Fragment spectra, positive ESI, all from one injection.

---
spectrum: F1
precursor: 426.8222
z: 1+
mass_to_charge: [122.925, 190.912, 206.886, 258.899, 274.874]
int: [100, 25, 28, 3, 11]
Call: Reads as inorganic or metal-containing ion. Estimated probability 0.80. Eluted at 1.0 min.

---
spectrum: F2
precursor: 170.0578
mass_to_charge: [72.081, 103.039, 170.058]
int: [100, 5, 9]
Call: Losses from the precursor: H3PO4 to 72.081. Ion C4H13NO4P+, likely [M+H]+ of C4H12NO4P; structure open. Likely class: Organic phosphoric acids and derivatives. Estimated probability 0.75. Eluted at 1.1 min.
Candidates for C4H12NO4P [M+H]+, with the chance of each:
Demanyl phosphate, CN(C)CCOP(=O)(O)O: 0.35
2-(ethylamino)ethyl dihydrogen phosphate, CCNCCOP(=O)(O)O: 0.24
none of these: 0.41

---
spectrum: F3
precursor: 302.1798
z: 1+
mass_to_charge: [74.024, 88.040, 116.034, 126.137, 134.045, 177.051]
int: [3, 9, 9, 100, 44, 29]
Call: Low-mass fragments fit 116.034 C4H6NO3+, 88.040 C3H6NO2+. No formula scored well. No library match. Eluted at 1.2 min.

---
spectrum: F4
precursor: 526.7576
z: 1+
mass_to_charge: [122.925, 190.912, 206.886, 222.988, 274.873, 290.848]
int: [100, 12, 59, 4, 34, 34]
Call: Reads as inorganic or metal-containing ion. Estimated probability 0.80. Eluted at 1.0 min.

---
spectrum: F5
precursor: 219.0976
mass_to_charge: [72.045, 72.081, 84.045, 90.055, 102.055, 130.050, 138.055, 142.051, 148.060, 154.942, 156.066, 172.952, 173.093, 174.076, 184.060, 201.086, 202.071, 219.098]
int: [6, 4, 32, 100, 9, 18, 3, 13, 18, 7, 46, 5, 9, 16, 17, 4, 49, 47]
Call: Losses from the precursor: NH3 to 202.071, H2O + NH3 to 184.060, CH3NO to 174.076, C5H7NO3 to 90.055. Likely gamma-glutamyl-beta-alanine, NC(CCC(=O)NCCC(=O)O)C(=O)O (C8H14N2O5, [M+H]+). Likely class: Carboxylic acids and derivatives. Estimated probability 0.77. Eluted at 1.2 min.
Candidates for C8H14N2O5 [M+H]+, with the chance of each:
gamma-glutamyl-beta-alanine, NC(CCC(=O)NCCC(=O)O)C(=O)O: 0.77
CC(NC(=O)CCC(N)C(=O)O)C(=O)O: 0.04
none of these: 0.19

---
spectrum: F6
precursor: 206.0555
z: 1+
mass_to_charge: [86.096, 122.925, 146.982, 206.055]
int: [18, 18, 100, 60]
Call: Losses from the precursor: C3H9N to 146.982. Likely Phosphocholine, C[N+](C)(C)CCOP(=O)([O-])O (C5H14NO4P, [M+Na]+). Likely class: Organic phosphoric acids and derivatives. Estimated probability 0.88. Eluted at 1.1 min.
Candidates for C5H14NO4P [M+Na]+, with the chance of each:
Phosphocholine, C[N+](C)(C)CCOP(=O)([O-])O: 0.88
none of these: 0.12

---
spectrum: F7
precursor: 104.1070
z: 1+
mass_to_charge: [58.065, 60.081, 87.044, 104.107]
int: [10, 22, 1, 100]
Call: Losses from the precursor: C2H6O to 58.065. Tentatively Choline, C[N+](C)(C)CCO (C5H14NO, [M]+). Likely class: Organonitrogen compounds. Estimated probability 0.62. Eluted at 1.1 min.
Candidates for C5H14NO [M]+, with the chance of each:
Choline, C[N+](C)(C)CCO: 0.62
none of these: 0.38

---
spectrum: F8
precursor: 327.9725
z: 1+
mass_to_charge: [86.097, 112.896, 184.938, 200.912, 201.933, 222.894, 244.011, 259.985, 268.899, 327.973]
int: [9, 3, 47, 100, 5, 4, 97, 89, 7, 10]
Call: Reads as inorganic or metal-containing ion. Estimated probability 0.80. Eluted at 1.0 min.

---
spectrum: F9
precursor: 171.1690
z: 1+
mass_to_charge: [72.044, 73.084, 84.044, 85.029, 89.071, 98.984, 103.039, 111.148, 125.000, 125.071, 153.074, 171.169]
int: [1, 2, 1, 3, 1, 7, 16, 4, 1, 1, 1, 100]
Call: Losses from the precursor: C2H4O2 to 111.148. No formula scored well. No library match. Eluted at 1.2 min.

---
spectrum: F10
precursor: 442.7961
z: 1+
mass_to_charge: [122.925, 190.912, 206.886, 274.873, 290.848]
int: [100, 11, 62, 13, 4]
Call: Reads as inorganic or metal-containing ion. Estimated probability 0.80. Eluted at 1.0 min.

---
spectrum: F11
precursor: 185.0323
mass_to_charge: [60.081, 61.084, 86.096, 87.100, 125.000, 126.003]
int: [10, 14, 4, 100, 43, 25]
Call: The ion is C5H10KN2O3+. This ion alone may not settle the call. Eluted at 1.1 min.

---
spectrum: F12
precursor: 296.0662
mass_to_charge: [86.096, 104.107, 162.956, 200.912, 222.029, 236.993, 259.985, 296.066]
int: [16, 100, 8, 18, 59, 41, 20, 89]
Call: Losses from the precursor: C3H9N to 236.993. Likely Glycero-3-phosphocholine, C[N+](C)(C)CCOP(=O)([O-])OCC(O)CO (C8H20NO6P, [M+K]+). Likely class: Glycerophospholipids. Estimated probability 0.82. Eluted at 1.1 min.
Candidates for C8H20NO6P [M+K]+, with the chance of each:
Glycero-3-phosphocholine, C[N+](C)(C)CCOP(=O)([O-])OCC(O)CO: 0.82
none of these: 0.18

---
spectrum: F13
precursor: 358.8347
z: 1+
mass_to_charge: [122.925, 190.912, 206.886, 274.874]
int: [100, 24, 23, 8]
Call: Reads as inorganic or metal-containing ion. Estimated probability 0.80. Eluted at 1.0 min.

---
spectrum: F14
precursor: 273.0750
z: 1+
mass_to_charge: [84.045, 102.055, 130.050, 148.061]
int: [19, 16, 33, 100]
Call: Low-mass fragments fit 148.061 C5H10NO4+, 130.050 C5H8NO3+, 102.055 C4H8NO2+, 84.045 C4H6NO+. Commonly read as 84.045 (glutamate or glutamine fragment), though other structures fit. No formula scored well. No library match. Eluted at 1.1 min.

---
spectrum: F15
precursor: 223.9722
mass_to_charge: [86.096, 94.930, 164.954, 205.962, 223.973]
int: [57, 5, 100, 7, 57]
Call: Reads as inorganic or metal-containing ion. Estimated probability 0.80. Eluted at 1.1 min.

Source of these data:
Mass spectrometer: Q Exactive HF
Preparation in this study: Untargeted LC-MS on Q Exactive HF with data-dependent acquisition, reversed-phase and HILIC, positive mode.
Study design: Study of how the MYC co-factor Host Cell Factor-1 contributes to MYC-driven gene expression in a B cell lymphoma model using loss and gain of function.
This injection: method: reversed-phase LC, positive mode, DDA; run type: pooled QC
Project: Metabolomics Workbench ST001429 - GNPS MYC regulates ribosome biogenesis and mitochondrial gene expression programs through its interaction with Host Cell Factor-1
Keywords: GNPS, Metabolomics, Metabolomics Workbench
